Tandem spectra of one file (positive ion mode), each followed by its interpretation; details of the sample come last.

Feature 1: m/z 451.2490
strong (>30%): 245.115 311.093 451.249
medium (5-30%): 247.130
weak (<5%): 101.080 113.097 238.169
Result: Ranked ion formulas (unconfirmed): C23H40NaO5S+ (87% of fragment height). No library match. Eluted at 6.7 min.

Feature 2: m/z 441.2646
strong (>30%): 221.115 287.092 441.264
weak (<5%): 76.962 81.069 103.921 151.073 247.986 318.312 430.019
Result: No confident formula. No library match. Eluted at 6.8 min.

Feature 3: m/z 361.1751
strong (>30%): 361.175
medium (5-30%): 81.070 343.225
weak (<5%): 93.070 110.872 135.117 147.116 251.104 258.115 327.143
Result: By mass alone: 135.117 C10H15+, 93.070 C7H9+, 81.070 C6H9+. No confident formula. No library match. Eluted at 6.3 min.

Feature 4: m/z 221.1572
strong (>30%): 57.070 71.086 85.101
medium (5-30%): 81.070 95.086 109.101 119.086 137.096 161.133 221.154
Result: Ion formula probably C11H25O2S+. (p = 0.56). Eluted at 5.8 min.
Peaks:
221.154 = C11H25O2S+ (precursor)
109.101 = C8H13+
95.086 = C7H11+
85.101 = C6H13+
81.070 = C6H9+
71.086 = C5H11+
57.070 = C4H9+

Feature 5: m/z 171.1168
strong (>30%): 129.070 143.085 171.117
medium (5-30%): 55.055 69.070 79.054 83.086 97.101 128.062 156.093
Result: Ion formula probably C13H15+. (p = 0.77). Eluted at 6.0 min.
Peaks:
171.117 = C13H15+ (precursor)
156.093 = C12H12+•
143.085 = C11H11+ loss of C2H4
129.070 = C10H9+ loss of C3H6
128.062 = C10H8+•
83.086 = C6H11+ loss of C7H4
79.054 = C6H7+ loss of C7H8
69.070 = C5H9+
55.055 = C4H7+

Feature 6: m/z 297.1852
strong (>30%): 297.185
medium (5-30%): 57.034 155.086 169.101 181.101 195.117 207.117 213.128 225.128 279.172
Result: Ion formula C20H25O2+; adduct and structure open. (p = 1.00). Eluted at 5.7 min.
Peaks:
297.185 = C20H25O2+ (precursor)
225.128 = C16H17O+ loss of C4H8O
213.128 = C15H17O+ loss of C5H8O
207.117 = C16H15+ loss of C4H10O2
195.117 = C15H15+
181.101 = C14H13+
169.101 = C13H13+
155.086 = C12H11+
57.034 = C3H5O+

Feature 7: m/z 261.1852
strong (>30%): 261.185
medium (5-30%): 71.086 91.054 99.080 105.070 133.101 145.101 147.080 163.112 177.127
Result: A weak lead: FA 17:4;O, C17H26O3, [M+H-H2O]+. (p = 0.62). Eluted at 6.0 min.
Peaks:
261.185 = C17H25O2+ (precursor)
177.127 = C12H17O+ loss of C5H8O
163.112 = C11H15O+ loss of C6H10O
147.080 = C10H11O+
105.070 = C8H9+
99.080 = C6H11O+
91.054 = C7H7+
71.086 = C5H11+

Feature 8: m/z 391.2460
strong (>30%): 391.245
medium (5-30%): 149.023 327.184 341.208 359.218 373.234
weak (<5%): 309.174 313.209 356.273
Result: Likely formula C21H36O5 ([M+Na]+, ion C21H36NaO5+). (p = 0.86). Eluted at 6.0 min.
Peaks:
391.245 = C21H36NaO5+ (precursor)
373.234 = C21H34NaO4+ loss of H2O
359.218 = C20H32NaO4+ loss of CH4O
149.023 = C8H5O3+

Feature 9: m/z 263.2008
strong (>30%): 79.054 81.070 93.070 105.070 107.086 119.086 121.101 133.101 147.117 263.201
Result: A weak lead: FA 17:3;O, C17H28O3, [M+H-H2O]+. (p = 0.67). Eluted at 5.8 min.
Peaks:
263.201 = C17H27O2+ (precursor)
147.117 = C11H15+
119.086 = C9H11+
107.086 = C8H11+
105.070 = C8H9+
93.070 = C7H9+
81.070 = C6H9+
79.054 = C6H7+

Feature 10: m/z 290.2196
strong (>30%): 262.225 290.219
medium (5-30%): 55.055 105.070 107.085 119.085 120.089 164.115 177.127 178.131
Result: Ion formula C19H29O2+; adduct and structure open. What was isolated is the M+1 isotope of that ion. Eluted at 6.2 min.

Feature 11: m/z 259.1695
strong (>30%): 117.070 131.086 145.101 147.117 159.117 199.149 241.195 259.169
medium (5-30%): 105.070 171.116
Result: Ion formula C17H23O2+; adduct and structure open. (p = 1.00). Eluted at 6.0 min.
Peaks:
259.169 = C17H23O2+ (precursor)
199.149 = C15H19+ loss of C2H4O2
171.116 = C13H15+ loss of C4H8O2
159.117 = C12H15+
147.117 = C11H15+
117.070 = C9H9+
105.070 = C8H9+

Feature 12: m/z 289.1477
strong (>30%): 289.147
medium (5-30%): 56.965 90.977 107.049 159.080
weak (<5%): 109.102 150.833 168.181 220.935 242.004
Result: By mass alone: 109.102 C8H13+. No confident formula. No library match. Eluted at 6.9 min.

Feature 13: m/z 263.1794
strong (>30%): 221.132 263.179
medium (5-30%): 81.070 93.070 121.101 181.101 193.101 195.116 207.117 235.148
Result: Ion formula probably C20H23+. (p = 0.80). Eluted at 6.3 min.
Peaks:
263.179 = C20H23+ (precursor)
235.148 = C18H19+ loss of C2H4
221.132 = C17H17+ loss of C3H6
207.117 = C16H15+ loss of C4H8
195.116 = C15H15+ loss of C5H8
193.101 = C15H13+ loss of C5H10
181.101 = C14H13+ loss of C6H10
93.070 = C7H9+
81.070 = C6H9+

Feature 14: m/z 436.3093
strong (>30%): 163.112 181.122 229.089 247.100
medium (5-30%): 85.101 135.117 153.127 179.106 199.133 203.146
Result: Ranked ion formulas (unconfirmed): C22H46NO5S+ (85% of fragment height). If C22H46NO5S+: peaks explained: 229.089 C11H17O3S+, 203.146 C11H23OS+, 199.133 C11H19O3+, 181.122 C11H17O2+, 179.106 C11H15O2+, 163.112 C11H15O+, 153.127 C10H17O+, 135.117 C10H15+, 85.101 C6H13+. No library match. Eluted at 6.8 min.

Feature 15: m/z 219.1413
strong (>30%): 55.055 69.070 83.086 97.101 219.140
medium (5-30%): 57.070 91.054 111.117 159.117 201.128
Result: Likely formula C11H22O2S ([M+H]+, ion C11H23O2S+). (p = 0.82). Eluted at 5.6 min.
Peaks:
219.140 = C11H23O2S+ (precursor)
111.117 = C8H15+
97.101 = C7H13+
91.054 = C7H7+
83.086 = C6H11+
69.070 = C5H9+
57.070 = C4H9+
55.055 = C4H7+

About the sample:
Source given for the study: environmental samples
MS platform: Q Exactive
Preparation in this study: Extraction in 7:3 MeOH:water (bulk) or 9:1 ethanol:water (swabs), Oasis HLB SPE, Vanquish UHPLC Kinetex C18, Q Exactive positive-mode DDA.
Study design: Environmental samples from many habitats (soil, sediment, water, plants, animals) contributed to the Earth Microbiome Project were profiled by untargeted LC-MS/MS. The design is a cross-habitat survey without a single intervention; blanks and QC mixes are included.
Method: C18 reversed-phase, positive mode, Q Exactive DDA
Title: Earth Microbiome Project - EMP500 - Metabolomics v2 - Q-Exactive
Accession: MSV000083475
